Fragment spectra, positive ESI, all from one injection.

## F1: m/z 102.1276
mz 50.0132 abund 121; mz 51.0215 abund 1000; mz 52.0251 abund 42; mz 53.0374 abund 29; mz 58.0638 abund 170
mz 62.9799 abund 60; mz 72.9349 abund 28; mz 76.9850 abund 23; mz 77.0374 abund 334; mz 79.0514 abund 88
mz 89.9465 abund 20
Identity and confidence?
The ion is C6H16N+. A better scan would help confirm this. Retention time: 1.6 min.

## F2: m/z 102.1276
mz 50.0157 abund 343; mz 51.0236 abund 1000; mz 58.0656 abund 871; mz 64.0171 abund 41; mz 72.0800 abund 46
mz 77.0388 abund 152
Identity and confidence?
C6H16N+; most likely C6H15N as [M+H]+. No structure assigned. Retention time: 1.5 min.

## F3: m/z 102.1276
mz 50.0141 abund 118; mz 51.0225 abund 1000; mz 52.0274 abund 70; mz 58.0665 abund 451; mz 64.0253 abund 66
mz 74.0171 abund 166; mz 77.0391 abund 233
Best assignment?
C6H16N+; most likely C6H15N as [M+H]+. No structure assigned. Retention time: 1.4 min.

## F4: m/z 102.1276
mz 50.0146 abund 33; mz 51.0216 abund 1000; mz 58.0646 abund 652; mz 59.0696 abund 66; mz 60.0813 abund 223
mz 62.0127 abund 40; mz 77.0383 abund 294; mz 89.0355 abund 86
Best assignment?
C6H16N+; most likely C6H15N as [M+H]+. No structure assigned. Retention time: 1.6 min.

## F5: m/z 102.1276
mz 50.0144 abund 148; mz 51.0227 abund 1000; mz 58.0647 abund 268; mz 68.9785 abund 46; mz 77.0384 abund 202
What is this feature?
C6H16N+; most likely C6H15N as [M+H]+. No structure assigned. Retention time: 1.5 min.

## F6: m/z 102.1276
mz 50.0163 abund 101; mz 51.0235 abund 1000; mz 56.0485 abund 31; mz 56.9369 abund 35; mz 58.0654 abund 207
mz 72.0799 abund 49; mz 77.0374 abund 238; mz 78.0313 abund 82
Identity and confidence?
C6H16N+; most likely C6H15N as [M+H]+. No structure assigned. Retention time: 1.5 min.

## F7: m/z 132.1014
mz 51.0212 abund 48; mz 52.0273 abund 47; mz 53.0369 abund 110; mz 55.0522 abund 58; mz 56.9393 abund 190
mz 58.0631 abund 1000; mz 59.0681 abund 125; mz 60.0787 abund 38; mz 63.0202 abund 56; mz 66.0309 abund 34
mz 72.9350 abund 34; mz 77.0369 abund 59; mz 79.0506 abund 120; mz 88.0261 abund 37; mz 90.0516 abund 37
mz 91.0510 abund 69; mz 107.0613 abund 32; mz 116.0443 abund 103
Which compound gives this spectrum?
The ion is C6H14NO2+. Much of the strong signal is not assigned to this ion. Retention time: 1.6 min.

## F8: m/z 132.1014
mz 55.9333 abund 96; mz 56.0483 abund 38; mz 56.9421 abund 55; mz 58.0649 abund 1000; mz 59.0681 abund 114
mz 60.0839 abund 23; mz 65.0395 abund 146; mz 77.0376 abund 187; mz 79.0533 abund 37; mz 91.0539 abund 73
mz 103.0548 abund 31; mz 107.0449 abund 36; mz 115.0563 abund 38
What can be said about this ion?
The ion is C6H14NO2+. Class: Carboxylic acids and derivatives. A better scan would help confirm this. Estimated probability 0.98. Retention time: 1.5 min.
Annotated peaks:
65.0395 = C5H5+
58.0649 = C3H8N+

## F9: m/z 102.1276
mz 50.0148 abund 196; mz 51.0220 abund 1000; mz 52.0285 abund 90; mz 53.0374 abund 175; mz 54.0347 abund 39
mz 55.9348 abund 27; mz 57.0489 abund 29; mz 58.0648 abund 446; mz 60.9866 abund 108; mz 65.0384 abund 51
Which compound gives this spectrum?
C6H16N+; most likely C6H15N as [M+H]+. No structure assigned. Retention time: 1.5 min.

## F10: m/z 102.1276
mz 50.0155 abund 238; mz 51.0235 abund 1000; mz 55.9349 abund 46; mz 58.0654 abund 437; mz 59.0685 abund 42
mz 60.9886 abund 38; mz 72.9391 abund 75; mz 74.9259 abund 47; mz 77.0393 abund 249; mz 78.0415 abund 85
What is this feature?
C6H16N+; most likely C6H15N as [M+H]+. No structure assigned. Retention time: 1.5 min.

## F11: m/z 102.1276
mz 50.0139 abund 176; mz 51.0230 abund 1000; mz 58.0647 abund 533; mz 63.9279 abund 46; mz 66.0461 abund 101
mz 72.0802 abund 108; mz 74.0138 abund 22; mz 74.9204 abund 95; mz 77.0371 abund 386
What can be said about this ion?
C6H16N+; most likely C6H15N as [M+H]+. No structure assigned. Retention time: 1.5 min.

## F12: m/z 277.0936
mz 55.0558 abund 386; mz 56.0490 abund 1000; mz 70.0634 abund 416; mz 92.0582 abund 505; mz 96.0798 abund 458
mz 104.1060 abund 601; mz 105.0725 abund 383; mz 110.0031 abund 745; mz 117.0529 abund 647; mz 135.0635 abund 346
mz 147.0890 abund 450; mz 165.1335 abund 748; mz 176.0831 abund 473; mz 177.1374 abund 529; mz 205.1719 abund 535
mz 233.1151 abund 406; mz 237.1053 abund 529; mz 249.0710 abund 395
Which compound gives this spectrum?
Fragments with one fitting formula: 104.1060 C5H14NO+, 56.0490 C3H6N+. Possible markers: 104.1060 (choline). Retention time: 1.4 min.

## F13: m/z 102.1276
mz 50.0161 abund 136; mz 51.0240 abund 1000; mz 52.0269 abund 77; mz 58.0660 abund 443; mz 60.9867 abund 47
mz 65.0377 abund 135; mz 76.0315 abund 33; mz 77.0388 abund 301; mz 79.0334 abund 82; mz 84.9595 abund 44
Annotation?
The ion is C6H16N+. A better scan would help confirm this. Retention time: 1.5 min.

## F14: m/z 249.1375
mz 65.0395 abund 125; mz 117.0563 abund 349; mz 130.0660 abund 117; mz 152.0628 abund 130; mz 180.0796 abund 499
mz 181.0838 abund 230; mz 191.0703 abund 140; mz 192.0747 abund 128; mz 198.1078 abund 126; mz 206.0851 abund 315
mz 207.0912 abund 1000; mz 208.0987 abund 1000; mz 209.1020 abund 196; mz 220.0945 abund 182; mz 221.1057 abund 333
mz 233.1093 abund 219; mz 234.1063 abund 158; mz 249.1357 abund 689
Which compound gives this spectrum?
Losses from the precursor: C2H4 to 221.1057, C3H6 to 207.0912. Candidate ion formulas, none certain: C17H17N2+ (59% of fragment height). The first would be C17H16N2 as [M+H]+. Assuming C17H17N2+: assigned ions: 221.1057 C15H13N2+, 207.0912 C14H11N2+, 180.0796 C13H10N+, 130.0660 C9H8N+, 65.0395 C5H5+. Retention time: 1.5 min.

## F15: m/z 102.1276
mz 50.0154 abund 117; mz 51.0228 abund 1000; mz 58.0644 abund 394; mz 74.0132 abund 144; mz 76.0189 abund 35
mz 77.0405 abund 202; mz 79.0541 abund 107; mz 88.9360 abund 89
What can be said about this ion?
C6H16N+; most likely C6H15N as [M+H]+. No structure assigned. Retention time: 1.5 min.

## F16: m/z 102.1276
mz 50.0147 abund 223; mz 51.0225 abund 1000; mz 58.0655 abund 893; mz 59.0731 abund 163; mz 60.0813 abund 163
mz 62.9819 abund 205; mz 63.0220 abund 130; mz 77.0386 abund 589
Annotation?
C6H16N+; most likely C6H15N as [M+H]+. No structure assigned. Retention time: 1.5 min.

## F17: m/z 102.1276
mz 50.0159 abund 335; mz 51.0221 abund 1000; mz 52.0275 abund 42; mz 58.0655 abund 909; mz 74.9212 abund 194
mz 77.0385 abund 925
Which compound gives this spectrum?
C6H16N+; most likely C6H15N as [M+H]+. No structure assigned. Retention time: 1.4 min.

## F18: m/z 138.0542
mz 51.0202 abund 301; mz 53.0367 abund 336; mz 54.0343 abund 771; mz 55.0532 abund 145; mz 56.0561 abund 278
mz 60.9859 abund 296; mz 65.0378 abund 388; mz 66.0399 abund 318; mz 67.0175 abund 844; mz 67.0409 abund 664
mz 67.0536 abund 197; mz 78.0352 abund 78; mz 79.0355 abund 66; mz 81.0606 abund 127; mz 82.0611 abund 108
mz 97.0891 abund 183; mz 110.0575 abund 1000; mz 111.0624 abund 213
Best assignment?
The ion is C7H8NO2+. A better scan would help confirm this. Retention time: 1.4 min.

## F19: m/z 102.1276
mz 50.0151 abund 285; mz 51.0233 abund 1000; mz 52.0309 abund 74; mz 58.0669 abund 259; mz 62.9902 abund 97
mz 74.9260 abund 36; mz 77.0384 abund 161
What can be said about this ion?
The ion is C6H16N+. Retention time: 1.4 min.

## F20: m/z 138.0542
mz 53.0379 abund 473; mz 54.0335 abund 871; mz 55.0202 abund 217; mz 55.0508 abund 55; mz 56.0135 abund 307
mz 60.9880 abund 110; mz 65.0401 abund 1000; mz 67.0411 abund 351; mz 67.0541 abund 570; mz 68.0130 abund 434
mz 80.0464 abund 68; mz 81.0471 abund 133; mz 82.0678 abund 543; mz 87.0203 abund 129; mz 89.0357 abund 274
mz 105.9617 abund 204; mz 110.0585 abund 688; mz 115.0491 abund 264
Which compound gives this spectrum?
The ion is C7H8NO2+. A better scan would help confirm this. Estimated probability 0.94. Retention time: 1.4 min.
Annotated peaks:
110.0585 = C6H8NO+
68.0130 = C3H2NO+
67.0541 = C5H7+
56.0135 = C2H2NO+
54.0335 = C3H4N+
53.0379 = C4H5+

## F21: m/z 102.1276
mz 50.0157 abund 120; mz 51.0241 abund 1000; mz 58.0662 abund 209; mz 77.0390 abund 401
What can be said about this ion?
C6H16N+; most likely C6H15N as [M+H]+. No structure assigned. Retention time: 1.5 min.

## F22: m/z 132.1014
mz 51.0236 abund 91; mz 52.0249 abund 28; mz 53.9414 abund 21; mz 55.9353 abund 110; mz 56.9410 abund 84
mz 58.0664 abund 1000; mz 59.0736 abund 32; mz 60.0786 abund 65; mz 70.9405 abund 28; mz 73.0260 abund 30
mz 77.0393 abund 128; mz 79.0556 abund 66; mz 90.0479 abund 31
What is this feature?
The ion is C6H14NO2+. A better scan would help confirm this. Estimated probability 0.98. Retention time: 1.6 min.
Annotated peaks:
79.0556 = C6H7+
58.0664 = C3H8N+
51.0236 = C4H3+

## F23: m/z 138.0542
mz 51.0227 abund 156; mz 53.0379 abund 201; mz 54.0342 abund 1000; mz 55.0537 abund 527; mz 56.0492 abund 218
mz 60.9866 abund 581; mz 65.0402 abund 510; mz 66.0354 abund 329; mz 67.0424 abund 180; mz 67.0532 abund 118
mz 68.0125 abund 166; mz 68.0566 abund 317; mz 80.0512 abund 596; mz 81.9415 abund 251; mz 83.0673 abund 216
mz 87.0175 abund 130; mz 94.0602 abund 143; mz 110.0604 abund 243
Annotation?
The ion is C7H8NO2+. A better scan would help confirm this. Much of the strong signal is not assigned to this ion. Retention time: 1.4 min.

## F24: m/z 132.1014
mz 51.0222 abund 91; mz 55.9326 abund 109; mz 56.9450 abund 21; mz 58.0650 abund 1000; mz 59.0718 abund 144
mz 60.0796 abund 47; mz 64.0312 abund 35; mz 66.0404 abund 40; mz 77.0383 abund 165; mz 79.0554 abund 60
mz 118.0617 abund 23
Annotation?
C6H14NO2+; most likely C6H13NO2 as [M+H]+. No structure assigned. Estimated probability 0.72. Retention time: 1.5 min.
Ranked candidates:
Alanine betaine, CC(C(=O)[O-])[N+](C)(C)C as [M+H]+: 32%
(2-methoxy-2-oxoethyl)-trimethylazanium, COC(=O)C[N+](C)(C)C as [M]+: 7%
Beta-alanine betaine, C[N+](C)(C)CCC(=O)[O-] as [M+H]+: 4%
(3-hydroxy-2-oxopropyl)-trimethylazanium, C[N+](C)(C)CC(=O)CO as [M]+: 4%
other: 53%
Annotated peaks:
79.0554 = C6H7+
60.0796 = C3H10N+
58.0650 = C3H8N+
51.0222 = C4H3+

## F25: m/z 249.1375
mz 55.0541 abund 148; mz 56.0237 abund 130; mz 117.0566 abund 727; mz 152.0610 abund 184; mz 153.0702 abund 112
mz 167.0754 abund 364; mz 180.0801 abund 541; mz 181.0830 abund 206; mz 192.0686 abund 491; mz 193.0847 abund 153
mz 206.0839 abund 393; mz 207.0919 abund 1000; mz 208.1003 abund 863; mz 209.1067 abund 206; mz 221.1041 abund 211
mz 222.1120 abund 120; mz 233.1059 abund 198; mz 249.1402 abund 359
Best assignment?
Best ion formula, uncertain: C17H17N2+. Estimated probability 0.56. Retention time: 1.5 min.
Annotated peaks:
249.1402 = C17H17N2+ precursor
233.1059 = C16H13N2+
209.1067 = C14H13N2+
207.0919 = C14H11N2+
180.0801 = C13H10N+
153.0702 = C12H9+
55.0541 = C4H7+

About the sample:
Study organism: Marine sponges, algae and tunicates
Preparation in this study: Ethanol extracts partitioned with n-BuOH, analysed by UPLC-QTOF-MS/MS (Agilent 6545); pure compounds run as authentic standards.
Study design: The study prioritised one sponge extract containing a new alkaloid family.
Material: marine sponge n-BuOH extract
Method: UPLC-QTOF MS/MS, Agilent 6545
Extract: n-BuOH partition of EtOH extract
Project: Marine Specimens Lab
